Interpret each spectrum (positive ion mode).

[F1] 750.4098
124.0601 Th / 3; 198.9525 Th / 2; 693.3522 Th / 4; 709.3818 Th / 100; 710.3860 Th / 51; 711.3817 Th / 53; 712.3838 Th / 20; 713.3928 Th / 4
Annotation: Tentative formulas, best first: C39H60NO13+ 0.08. RT = 467 s

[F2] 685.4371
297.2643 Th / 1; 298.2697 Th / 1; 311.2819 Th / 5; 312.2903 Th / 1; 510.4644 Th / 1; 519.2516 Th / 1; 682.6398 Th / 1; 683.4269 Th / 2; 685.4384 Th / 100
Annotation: Ion formula C42H63NaO4P+; adduct and structure open. This ion alone may not settle the call. RT = 494 s

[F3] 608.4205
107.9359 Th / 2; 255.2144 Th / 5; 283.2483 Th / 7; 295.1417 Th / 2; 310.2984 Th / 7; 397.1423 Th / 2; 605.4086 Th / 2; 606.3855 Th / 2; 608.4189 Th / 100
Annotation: Tentative composition C31H64NO6P2+. A better scan would help confirm this. RT = 472 s

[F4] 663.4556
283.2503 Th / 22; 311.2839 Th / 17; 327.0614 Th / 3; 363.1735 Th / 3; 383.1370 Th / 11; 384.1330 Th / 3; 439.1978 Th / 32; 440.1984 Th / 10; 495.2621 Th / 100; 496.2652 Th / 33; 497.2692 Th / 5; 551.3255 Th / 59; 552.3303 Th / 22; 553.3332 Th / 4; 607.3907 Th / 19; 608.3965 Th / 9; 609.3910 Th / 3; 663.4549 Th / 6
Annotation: Ion formula C42H64O4P+; adduct and structure open. A better scan would help confirm this. RT = 495 s

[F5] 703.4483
194.9853 Th / 6; 383.1353 Th / 4; 439.1989 Th / 21; 495.2617 Th / 99; 496.2683 Th / 14; 551.3260 Th / 100 <C32H49NaO4P+>; 552.3289 Th / 12; 607.3886 Th / 84 <C36H57NaO4P+ (loss of C6H8O)>; 608.3904 Th / 7; 663.4548 Th / 42 <C42H64O4P+ (loss of HNaO)>; 701.4050 Th / 14; 703.4495 Th / 7 <precursor>
Annotation: Tentative composition C42H65NaO5P+. (p = 0.87). RT = 511 s

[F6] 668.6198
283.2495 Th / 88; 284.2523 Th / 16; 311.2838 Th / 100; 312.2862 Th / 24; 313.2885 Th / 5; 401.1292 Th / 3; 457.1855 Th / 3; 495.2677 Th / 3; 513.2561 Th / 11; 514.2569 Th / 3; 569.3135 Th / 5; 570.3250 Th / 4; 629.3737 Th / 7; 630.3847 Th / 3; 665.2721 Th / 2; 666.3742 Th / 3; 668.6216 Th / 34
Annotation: Tentative composition C41H82NO5+. The call may need more than this one scan. RT = 468 s

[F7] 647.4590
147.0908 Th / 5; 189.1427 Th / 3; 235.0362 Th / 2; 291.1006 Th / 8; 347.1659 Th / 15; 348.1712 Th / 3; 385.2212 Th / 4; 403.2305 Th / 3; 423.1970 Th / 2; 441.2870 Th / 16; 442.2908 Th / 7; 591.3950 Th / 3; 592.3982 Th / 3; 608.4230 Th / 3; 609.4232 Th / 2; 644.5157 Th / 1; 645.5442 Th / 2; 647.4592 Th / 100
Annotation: Losses from the precursor: C4H8 to 591.3950. RT = 475 s

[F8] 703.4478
194.9800 Th / 4; 383.1335 Th / 3; 439.1953 Th / 13; 495.2633 Th / 86 <C28H41NaO4P+>; 496.2666 Th / 9; 551.3273 Th / 100; 552.3287 Th / 10; 607.3898 Th / 63; 608.3934 Th / 7; 663.4547 Th / 44 <C42H64O4P+ (loss of HNaO)>; 664.4589 Th / 3; 701.4211 Th / 6
Annotation: Tentative composition C42H65NaO5P+. (p = 0.87). RT = 505 s

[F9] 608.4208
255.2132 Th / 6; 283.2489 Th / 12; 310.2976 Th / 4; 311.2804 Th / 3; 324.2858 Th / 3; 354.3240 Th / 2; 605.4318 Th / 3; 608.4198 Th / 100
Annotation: Tentative composition C31H64NO6P2+. A better scan would help confirm this. RT = 474 s

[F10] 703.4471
194.9830 Th / 3; 439.1977 Th / 15; 495.2632 Th / 95 <C28H41NaO4P+>; 496.2611 Th / 7; 551.3275 Th / 87; 552.3254 Th / 7; 607.3912 Th / 100 <C38H56O4P+ (loss of C4H9NaO)>; 608.4010 Th / 10; 663.4548 Th / 50 <C42H64O4P+ (loss of HNaO)>; 664.4561 Th / 6; 701.4093 Th / 10
Annotation: Tentative composition C42H65NaO5P+. (p = 0.87). RT = 507 s

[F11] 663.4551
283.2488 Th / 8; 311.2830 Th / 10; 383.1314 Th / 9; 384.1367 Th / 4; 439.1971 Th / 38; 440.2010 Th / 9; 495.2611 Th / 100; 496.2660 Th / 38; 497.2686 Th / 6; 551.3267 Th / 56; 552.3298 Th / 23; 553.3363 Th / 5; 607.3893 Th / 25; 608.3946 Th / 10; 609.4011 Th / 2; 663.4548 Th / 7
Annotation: Ion formula C42H64O4P+; adduct and structure open. A better scan would help confirm this. RT = 497 s

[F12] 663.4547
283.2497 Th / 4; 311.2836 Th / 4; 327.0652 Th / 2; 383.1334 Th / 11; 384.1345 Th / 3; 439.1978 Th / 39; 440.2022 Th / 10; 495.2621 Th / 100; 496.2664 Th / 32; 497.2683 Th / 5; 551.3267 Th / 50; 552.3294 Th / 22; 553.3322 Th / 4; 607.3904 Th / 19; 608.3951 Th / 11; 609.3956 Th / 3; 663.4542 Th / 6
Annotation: Ion formula C42H64O4P+; adduct and structure open. A better scan would help confirm this. RT = 498 s

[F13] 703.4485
194.9812 Th / 4; 223.0464 Th / 4; 355.0661 Th / 2; 383.1454 Th / 4; 439.1975 Th / 20; 440.2090 Th / 3; 495.2635 Th / 100 <C28H41NaO4P+>; 496.2653 Th / 13; 551.3267 Th / 93; 552.3331 Th / 8; 607.3893 Th / 94; 608.3965 Th / 9; 663.4523 Th / 47; 664.4578 Th / 9; 701.4125 Th / 9
Annotation: Tentative composition C42H65NaO5P+. (p = 0.87). RT = 509 s

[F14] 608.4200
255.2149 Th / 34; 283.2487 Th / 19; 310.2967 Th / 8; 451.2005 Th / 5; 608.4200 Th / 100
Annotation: Tentative composition C31H64NO6P2+. A better scan would help confirm this. RT = 478 s

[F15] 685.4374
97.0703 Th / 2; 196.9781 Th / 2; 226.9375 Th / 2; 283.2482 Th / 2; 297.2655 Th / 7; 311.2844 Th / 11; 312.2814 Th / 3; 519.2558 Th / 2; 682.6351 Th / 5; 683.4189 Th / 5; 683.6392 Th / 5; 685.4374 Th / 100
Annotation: Ion formula C42H63NaO4P+; adduct and structure open. This ion alone may not settle the call. RT = 492 s

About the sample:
Species named by the depositors: Skin microbe isolates
Mass spectrometer: impact HD
Medium: TSB
Material: culture extract of skin isolate
Setting: human skin isolate
Extract: SPE HLB, 100% MeOH elution
Dataset: Human Skin Microbiome Isolates
Accession: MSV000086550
